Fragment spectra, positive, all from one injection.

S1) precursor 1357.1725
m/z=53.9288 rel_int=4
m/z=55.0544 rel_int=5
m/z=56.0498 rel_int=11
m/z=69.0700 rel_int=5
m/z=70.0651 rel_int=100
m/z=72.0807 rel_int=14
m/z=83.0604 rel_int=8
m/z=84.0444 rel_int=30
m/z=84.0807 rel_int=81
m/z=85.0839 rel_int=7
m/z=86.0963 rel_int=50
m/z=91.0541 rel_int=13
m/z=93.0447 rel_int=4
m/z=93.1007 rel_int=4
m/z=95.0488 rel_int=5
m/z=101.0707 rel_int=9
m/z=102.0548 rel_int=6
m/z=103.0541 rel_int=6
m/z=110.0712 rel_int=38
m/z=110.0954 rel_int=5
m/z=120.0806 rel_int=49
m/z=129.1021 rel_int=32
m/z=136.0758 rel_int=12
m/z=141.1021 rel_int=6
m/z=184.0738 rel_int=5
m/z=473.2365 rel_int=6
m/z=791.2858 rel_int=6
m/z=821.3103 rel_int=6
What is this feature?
Low-mass fragments fit 141.1021 C7H13N2O+, 136.0758 C8H10NO+, 129.1021 C6H13N2O+, 120.0806 C8H10N+, 110.0712 C5H8N3+, 103.0541 C8H7+, 102.0548 C4H8NO2+, 101.0707 C4H9N2O+, 91.0541 C7H7+, 86.0963 C5H12N+, 84.0807 C5H10N+, 84.0444 C4H6NO+, 83.0604 C4H7N2+, 72.0807 C4H10N+, 70.0651 C4H8N+, 69.0700 C5H9+, 56.0498 C3H6N+, 55.0544 C4H7+. Elutes at 5.1 min.

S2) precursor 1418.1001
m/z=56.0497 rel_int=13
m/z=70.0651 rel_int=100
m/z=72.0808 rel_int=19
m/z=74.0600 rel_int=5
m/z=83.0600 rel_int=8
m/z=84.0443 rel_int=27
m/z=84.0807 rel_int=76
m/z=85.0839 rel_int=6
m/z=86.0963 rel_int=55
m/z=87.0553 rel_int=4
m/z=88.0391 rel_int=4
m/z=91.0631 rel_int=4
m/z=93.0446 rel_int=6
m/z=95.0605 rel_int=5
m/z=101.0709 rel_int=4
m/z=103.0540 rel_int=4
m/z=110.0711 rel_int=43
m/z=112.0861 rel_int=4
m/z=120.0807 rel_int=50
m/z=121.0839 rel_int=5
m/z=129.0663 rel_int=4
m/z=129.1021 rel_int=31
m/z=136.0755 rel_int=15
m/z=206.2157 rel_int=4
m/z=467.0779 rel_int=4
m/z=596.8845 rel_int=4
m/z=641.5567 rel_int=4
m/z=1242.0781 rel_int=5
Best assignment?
Low-mass fragments fit 136.0755 C8H10NO+, 129.1021 C6H13N2O+, 120.0807 C8H10N+, 110.0711 C5H8N3+, 93.0446 C5H5N2+, 86.0963 C5H12N+, 84.0807 C5H10N+, 84.0443 C4H6NO+, 83.0600 C4H7N2+, 72.0808 C4H10N+, 70.0651 C4H8N+, 56.0497 C3H6N+. Elutes at 5.1 min.

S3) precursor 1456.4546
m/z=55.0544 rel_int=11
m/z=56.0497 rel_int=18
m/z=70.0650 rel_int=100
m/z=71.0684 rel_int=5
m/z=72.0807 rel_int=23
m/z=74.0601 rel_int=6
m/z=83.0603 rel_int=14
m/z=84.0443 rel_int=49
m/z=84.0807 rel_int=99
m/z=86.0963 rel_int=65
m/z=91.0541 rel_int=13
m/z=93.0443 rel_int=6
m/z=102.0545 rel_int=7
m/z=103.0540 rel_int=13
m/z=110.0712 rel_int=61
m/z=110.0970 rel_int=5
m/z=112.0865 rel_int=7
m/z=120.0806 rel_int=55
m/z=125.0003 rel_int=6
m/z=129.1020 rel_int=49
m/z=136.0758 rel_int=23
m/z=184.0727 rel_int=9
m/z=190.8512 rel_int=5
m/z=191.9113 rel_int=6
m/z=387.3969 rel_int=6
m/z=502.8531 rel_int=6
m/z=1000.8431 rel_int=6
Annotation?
Low-mass fragments fit 136.0758 C8H10NO+, 129.1020 C6H13N2O+, 120.0806 C8H10N+, 112.0865 C5H10N3+, 110.0712 C5H8N3+, 103.0540 C8H7+, 102.0545 C4H8NO2+, 93.0443 C5H5N2+, 91.0541 C7H7+, 86.0963 C5H12N+, 84.0807 C5H10N+, 84.0443 C4H6NO+, 83.0603 C4H7N2+, 74.0601 C3H8NO+, 72.0807 C4H10N+, 70.0650 C4H8N+, 56.0497 C3H6N+, 55.0544 C4H7+. Elutes at 5.2 min.

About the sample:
Sample origin: Mus musculus
Instrument: Q Exactive
Sample metadata: extract: 70% methanol; material: blood serum; genotype: Baat knockout
Study: BAAT knockout mouse metabolome
MassIVE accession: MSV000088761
